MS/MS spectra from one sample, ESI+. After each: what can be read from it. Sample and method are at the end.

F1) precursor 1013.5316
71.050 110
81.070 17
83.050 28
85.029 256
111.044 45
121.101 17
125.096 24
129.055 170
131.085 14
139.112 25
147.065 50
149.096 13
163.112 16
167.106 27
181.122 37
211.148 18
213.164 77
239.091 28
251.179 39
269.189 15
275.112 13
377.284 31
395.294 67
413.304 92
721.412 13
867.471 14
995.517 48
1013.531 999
Tentatively CC1CCC2(OC1)OC1CC3C4CC=C5CC(OC6OC(CO)C(O)C(O)C6OC6OC(C)C(OC7OC(C)C(OC8OC(C)C(O)C(O)C8O)C(O)C7O)C(O)C6O)CCC5(C)C4CCC3(C)C1(O)C2C or a related isomer (C51H82O21, [M+H-H2O]+). Likely class: Steroids and steroid derivatives. tR 334 s.
Peaks:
  1013.531: precursor
  995.517: C51H79O19+
  867.471: C45H71O16+
  413.304: C27H41O3+
  395.294: C27H39O2+
  377.284: C27H37O+
  275.112: C12H19O7+
  269.189: C19H25O+
  251.179: C19H23+
  239.091: C12H15O5+
  213.164: C16H21+
  211.148: C16H19+
  181.122: C11H17O2+
  167.106: C10H15O2+
  163.112: C11H15O+
  149.096: C10H13O+
  147.065: C6H11O4+
  139.112: C9H15O+
  131.085: C10H11+
  129.055: C6H9O3+
  125.096: C8H13O+
  121.101: C9H13+
  111.044: C6H7O2+
  85.029: C4H5O2+
  83.050: C5H7O+
  81.070: C6H9+
  71.050: C4H7O+

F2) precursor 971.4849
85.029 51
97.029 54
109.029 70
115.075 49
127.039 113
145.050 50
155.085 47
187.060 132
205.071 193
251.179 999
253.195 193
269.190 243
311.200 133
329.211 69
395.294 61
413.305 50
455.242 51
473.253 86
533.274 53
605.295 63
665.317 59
Likely formula C48H74O20 ([M+H]+, ion C48H75O20+). Likely class: Steroids and steroid derivatives. tR 335 s.
Peaks:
  665.317: C34H49O13+
  605.295: C32H45O11+
  473.253: C27H37O7+
  455.242: C27H35O6+
  413.305: C27H41O3+
  395.294: C27H39O2+
  329.211: C21H29O3+
  311.200: C21H27O2+
  269.190: C19H25O+
  253.195: C19H25+
  251.179: C19H23+
  205.071: C8H13O6+
  187.060: C8H11O5+
  155.085: C12H11+
  145.050: C6H9O4+
  127.039: C6H7O3+
  115.075: C6H11O2+
  109.029: C6H5O2+
  97.029: C5H5O2+
  85.029: C4H5O2+

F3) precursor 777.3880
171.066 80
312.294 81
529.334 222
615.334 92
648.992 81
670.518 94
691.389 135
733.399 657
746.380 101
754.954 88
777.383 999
Losses from the precursor: CO2 to 733.399, C3H2O3 to 691.389, C6H10O5 to 615.334. tR 336 s.

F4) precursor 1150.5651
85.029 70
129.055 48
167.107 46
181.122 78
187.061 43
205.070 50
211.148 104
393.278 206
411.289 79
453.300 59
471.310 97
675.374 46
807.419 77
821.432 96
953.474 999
Likely formula C54H84O25 ([M+NH4]+, ion C54H88NO25+). A better scan would help confirm this. tR 337 s.
Ranked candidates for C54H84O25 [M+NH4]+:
  CC1(C)CC2C3=CCC4C5(C)CCC(OC6OC(C(=O)O)C(O)C(OC7OC(CO)C(O)C(O)C7OC7OC(CO)C(O)C(O)C7O)C6OC6OC(CO)C(O)C(O)C6O)C(C)(C)C5CCC4(C)C3(C)CC(O)C23CC1OC3=O (in silico) 0.07
  Saponoside A, CC1(C)CCC2(C(=O)OC3OC(COC4OC(CO)C(O)C(O)C4O)C(O)C(OC4OC(CO)C(O)C(O)C4O)C3O)CCC3(C)C(=CCC4C5(C)CCC(OC6OC(C(=O)O)C(O)C(O)C6O)C(C)(C=O)C5CCC43C)C2C1 0.04
  CC1(C)CCC2(C(=O)O)C(=O)CC3(C)C(=CCC4C5(C)CCC(OC6OC(C(=O)O)C(O)C(OC7OC(CO)C(O)C(O)C7OC7OC(CO)C(O)C(O)C7O)C6OC6OC(CO)C(O)C(O)C6O)C(C)(C)C5CCC43C)C2C1 0.04
  CC(=O)OC1C(OC=C(C)C(=O)O)C(C)(C)CC2C3=CCC4C5(C)CCC(OC6OC(C(=O)O)C(OC7OC(CO)C(O)C(O)C7O)C(O)C6OC6OC(CO)C(O)C(O)C6O)C(C)(CO)C5CCC4(C)C3(C)CC(O)C21CO 0.03
  other 0.82
Peaks:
  953.474: C48H73O19+
  821.432: C43H65O15+
  675.374: C37H55O11+
  471.310: C29H43O5+
  453.300: C29H41O4+
  411.289: C27H39O3+
  393.278: C27H37O2+
  211.148: C16H19+
  205.070: C8H13O6+
  187.061: C8H11O5+
  181.122: C11H17O2+
  167.107: C10H15O2+
  129.055: C6H9O3+
  85.029: C4H5O2+

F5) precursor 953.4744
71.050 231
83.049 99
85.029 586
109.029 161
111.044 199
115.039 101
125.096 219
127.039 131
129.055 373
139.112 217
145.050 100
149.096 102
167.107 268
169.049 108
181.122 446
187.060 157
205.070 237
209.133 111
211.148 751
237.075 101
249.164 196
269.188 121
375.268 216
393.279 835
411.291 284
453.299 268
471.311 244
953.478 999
By mass alone: 149.096 C10H13O+, 139.112 C9H15O+, 129.055 C6H9O3+, 127.039 C6H7O3+, 125.096 C8H13O+, 115.039 C5H7O3+, 111.044 C6H7O2+, 109.029 C6H5O2+, 85.029 C4H5O2+, 83.049 C5H7O+, 71.050 C4H7O+. tR 337 s.

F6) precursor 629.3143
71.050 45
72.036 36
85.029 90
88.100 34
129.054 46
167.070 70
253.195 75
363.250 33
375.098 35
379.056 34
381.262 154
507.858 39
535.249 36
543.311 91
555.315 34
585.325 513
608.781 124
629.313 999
Best ion formula, uncertain: C29H50NaO13+. A better scan would help confirm this. tR 337 s.
Peaks:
  629.313: precursor
  585.325: C28H50NaO11+
  363.250: C20H36NaO4+
  253.195: C19H25+
  167.070: C9H11O3+
  129.054: C6H9O3+
  85.029: C4H5O2+
  71.050: C4H7O+

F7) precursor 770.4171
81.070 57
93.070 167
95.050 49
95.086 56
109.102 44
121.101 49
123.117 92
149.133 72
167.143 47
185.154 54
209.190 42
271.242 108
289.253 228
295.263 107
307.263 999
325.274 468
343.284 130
By mass alone: 149.133 C11H17+, 123.117 C9H15+, 95.086 C7H11+, 93.070 C7H9+, 81.070 C6H9+. tR 338 s.

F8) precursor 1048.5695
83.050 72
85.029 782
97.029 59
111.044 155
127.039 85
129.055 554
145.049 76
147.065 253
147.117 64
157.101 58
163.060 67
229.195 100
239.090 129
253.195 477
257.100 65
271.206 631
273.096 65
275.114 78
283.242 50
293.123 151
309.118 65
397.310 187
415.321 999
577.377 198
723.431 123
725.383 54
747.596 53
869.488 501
[M+NH4]+ of C51H82O21; probably Pseudoprotodioscin, CC1=C(CCC(C)COC2OC(CO)C(O)C(O)C2O)OC2CC3C4CC=C5CC(OC6OC(CO)C(OC7OC(C)C(O)C(O)C7O)C(O)C6OC6OC(C)C(O)C(O)C6O)CCC5(C)C4CCC3(C)C12 or a near isomer. Likely class: Steroids and steroid derivatives. tR 339 s.
Ranked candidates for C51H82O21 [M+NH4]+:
  Pseudoprotodioscin, CC1=C(CCC(C)COC2OC(CO)C(O)C(O)C2O)OC2CC3C4CC=C5CC(OC6OC(CO)C(OC7OC(C)C(O)C(O)C7O)C(O)C6OC6OC(C)C(O)C(O)C6O)CCC5(C)C4CCC3(C)C12 0.14
  CC1=C(CCC(C)COC2OC(CO)C(O)C(O)C2O)OC2CC3C4CC=C5CC(OC6OC(CO)C(O)C(OC7OC(C)C(O)C(O)C7O)C6OC6OC(C)C(O)C(O)C6O)CCC5(C)C4CCC3(C)C12 0.06
  CC1=C(CCC(C)COC2C(O)OC(CO)C(O)C2O)OC2CC3C4CC=C5CC(OC6OC(CO)C(OC7OC(C)C(O)C(O)C7O)C(O)C6OC6OC(C)C(O)C(O)C6O)CCC5(C)C4CCC3(C)C12 0.05
  other 0.75
Peaks:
  869.488: C45H73O16+
  723.431: C39H63O12+
  415.321: C27H43O3+
  397.310: C27H41O2+
  309.118: C12H21O9+
  293.123: C12H21O8+
  283.242: C21H31+
  273.096: C12H17O7+
  271.206: C19H27O+
  253.195: C19H25+
  239.090: C12H15O5+
  229.195: C17H25+
  163.060: C6H11O5+
  157.101: C12H13+
  147.117: C11H15+
  147.065: C6H11O4+
  145.049: C6H9O4+
  129.055: C6H9O3+
  127.039: C6H7O3+
  111.044: C6H7O2+
  97.029: C5H5O2+
  85.029: C4H5O2+
  83.050: C5H7O+

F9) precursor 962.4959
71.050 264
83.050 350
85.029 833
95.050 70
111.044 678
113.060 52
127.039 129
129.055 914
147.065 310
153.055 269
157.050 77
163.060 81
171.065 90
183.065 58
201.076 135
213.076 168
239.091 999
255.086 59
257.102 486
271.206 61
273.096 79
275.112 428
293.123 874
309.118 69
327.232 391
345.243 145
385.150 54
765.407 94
Best ion formula, uncertain: C46H76NO20+. tR 340 s.
Peaks:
  765.407: C40H61O14+
  385.150: C18H25O9+
  345.243: C22H33O3+
  327.232: C22H31O2+
  309.118: C12H21O9+
  293.123: C12H21O8+
  275.112: C12H19O7+
  273.096: C12H17O7+
  271.206: C19H27O+
  257.102: C12H17O6+
  255.086: C12H15O6+
  239.091: C12H15O5+
  213.076: C10H13O5+
  201.076: C9H13O5+
  183.065: C9H11O4+
  171.065: C8H11O4+
  163.060: C6H11O5+
  157.050: C7H9O4+
  153.055: C8H9O3+
  147.065: C6H11O4+
  129.055: C6H9O3+
  127.039: C6H7O3+
  113.060: C6H9O2+
  111.044: C6H7O2+
  95.050: C6H7O+
  85.029: C4H5O2+
  83.050: C5H7O+
  71.050: C4H7O+

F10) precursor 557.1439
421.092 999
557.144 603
Best ion formula, uncertain: C31H25O10+. tR 341 s.
Peaks:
  557.144: precursor
  421.092: C23H17O8+

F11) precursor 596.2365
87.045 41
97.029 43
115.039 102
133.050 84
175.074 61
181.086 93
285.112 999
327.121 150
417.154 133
By mass alone: 133.050 C5H9O4+, 115.039 C5H7O3+. tR 342 s.

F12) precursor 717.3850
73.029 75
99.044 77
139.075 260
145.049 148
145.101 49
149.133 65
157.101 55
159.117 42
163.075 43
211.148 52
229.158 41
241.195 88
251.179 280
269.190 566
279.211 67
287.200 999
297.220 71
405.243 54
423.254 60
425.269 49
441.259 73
By mass alone: 157.101 C12H13+, 149.133 C11H17+, 99.044 C5H7O2+, 73.029 C3H5O2+. Tentative formulas, best first: C39H57O12+, score 0.38. tR 344 s.

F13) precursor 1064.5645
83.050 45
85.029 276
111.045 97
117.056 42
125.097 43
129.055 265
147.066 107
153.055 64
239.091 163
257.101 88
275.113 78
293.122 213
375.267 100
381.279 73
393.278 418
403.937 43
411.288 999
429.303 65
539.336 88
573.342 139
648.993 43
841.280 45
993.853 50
Tentatively CC1COC2(CC1O)OC1CC3C4CC=C5CC(OC6OC(CO)C(OC7OC(C)C(OC8OC(C)C(O)C(O)C8O)C(O)C7O)C(O)C6OC6OC(C)C(O)C(O)C6O)CCC5(C)C4CCC3(C)C1(O)C2C or a related isomer (C51H82O22, [M+NH4]+). Likely class: Steroids and steroid derivatives. tR 347 s.
Peaks:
  411.288: C27H39O3+
  393.278: C27H37O2+
  381.279: C26H37O2+
  375.267: C27H35O+
  293.122: C12H21O8+
  275.113: C12H19O7+
  257.101: C12H17O6+
  239.091: C12H15O5+
  153.055: C8H9O3+
  147.066: C6H11O4+
  129.055: C6H9O3+
  125.097: C8H13O+
  111.045: C6H7O2+
  85.029: C4H5O2+
  83.050: C5H7O+

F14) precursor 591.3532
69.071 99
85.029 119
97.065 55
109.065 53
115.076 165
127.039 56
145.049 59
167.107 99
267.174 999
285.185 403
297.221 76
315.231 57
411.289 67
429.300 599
Likely formula C33H50O9 ([M+H]+, ion C33H51O9+). Likely class: Steroids and steroid derivatives. tR 348 s.
Peaks:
  429.300: C27H41O4+
  411.289: C27H39O3+
  315.231: C21H31O2+
  297.221: C21H29O+
  285.185: C19H25O2+
  267.174: C19H23O+
  167.107: C10H15O2+
  145.049: C6H9O4+
  127.039: C6H7O3+
  115.076: C6H11O2+
  109.065: C7H9O+
  97.065: C6H9O+
  85.029: C4H5O2+
  69.071: C5H9+

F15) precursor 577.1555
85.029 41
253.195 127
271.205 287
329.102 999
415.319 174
Best ion formula, uncertain: C27H29O14+. tR 349 s.
Peaks:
  329.102: C18H17O6+
  253.195: C19H25+
  85.029: C4H5O2+

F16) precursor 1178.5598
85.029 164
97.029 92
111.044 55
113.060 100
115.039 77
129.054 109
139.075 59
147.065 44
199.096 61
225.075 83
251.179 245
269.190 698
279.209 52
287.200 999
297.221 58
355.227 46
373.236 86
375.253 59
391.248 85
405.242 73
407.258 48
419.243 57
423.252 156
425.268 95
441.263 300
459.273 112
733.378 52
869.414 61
Likely formula C55H84O26 ([M+NH4]+, ion C55H88NO26+). A better scan would help confirm this. tR 350 s.
Peaks:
  869.414: C43H65O18+
  733.378: C39H57O13+
  459.273: C27H39O6+
  441.263: C27H37O5+
  425.268: C27H37O4+
  423.252: C27H35O4+
  419.243: C24H35O6+
  407.258: C27H35O3+
  405.242: C27H33O3+
  391.248: C23H35O5+
  375.253: C23H35O4+
  373.236: C23H33O4+
  355.227: C23H31O3+
  297.221: C21H29O+
  287.200: C19H27O2+
  269.190: C19H25O+
  251.179: C19H23+
  225.075: C11H13O5+
  199.096: C10H15O4+
  147.065: C6H11O4+
  139.075: C8H11O2+
  129.054: C6H9O3+
  115.039: C5H7O3+
  113.060: C6H9O2+
  111.044: C6H7O2+
  97.029: C5H5O2+
  85.029: C4H5O2+

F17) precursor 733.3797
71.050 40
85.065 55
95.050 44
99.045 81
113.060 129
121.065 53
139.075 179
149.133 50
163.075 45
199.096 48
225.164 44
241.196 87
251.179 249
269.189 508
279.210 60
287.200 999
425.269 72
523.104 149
Best ion formula, uncertain: C39H57O13+. tR 350 s.
Peaks:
  425.269: C27H37O4+
  287.200: C19H27O2+
  279.210: C21H27+
  269.189: C19H25O+
  251.179: C19H23+
  241.196: C18H25+
  225.164: C17H21+
  199.096: C10H15O4+
  163.075: C10H11O2+
  149.133: C11H17+
  139.075: C8H11O2+
  121.065: C8H9O+
  113.060: C6H9O2+
  99.045: C5H7O2+
  95.050: C6H7O+
  85.065: C5H9O+
  71.050: C4H7O+

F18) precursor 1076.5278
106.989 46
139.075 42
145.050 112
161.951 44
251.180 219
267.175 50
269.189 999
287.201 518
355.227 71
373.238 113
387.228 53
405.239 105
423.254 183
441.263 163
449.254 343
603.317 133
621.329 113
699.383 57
Likely formula C51H78O23 ([M+NH4]+, ion C51H82NO23+). A better scan would help confirm this. tR 351 s.
Peaks:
  621.329: C33H49O11+
  603.317: C33H47O10+
  449.254: C25H37O7+
  441.263: C27H37O5+
  423.254: C27H35O4+
  373.238: C23H33O4+
  355.227: C23H31O3+
  287.201: C19H27O2+
  269.189: C19H25O+
  267.175: C19H23O+
  251.180: C19H23+
  145.050: C6H9O4+
  139.075: C8H11O2+

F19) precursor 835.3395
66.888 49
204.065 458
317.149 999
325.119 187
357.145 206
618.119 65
Best ion formula, uncertain: C42H51N4O14+. tR 351 s.
Peaks:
  357.145: C19H21N2O5+
  325.119: C18H17N2O4+
  317.149: C17H21N2O4+
  204.065: C11H10NO3+

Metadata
Organism: Arisaema triphyllum
Mass spectrometer: Orbitrap Fusion
Setting: botanical garden, adult live plants
Material: leaf
Title: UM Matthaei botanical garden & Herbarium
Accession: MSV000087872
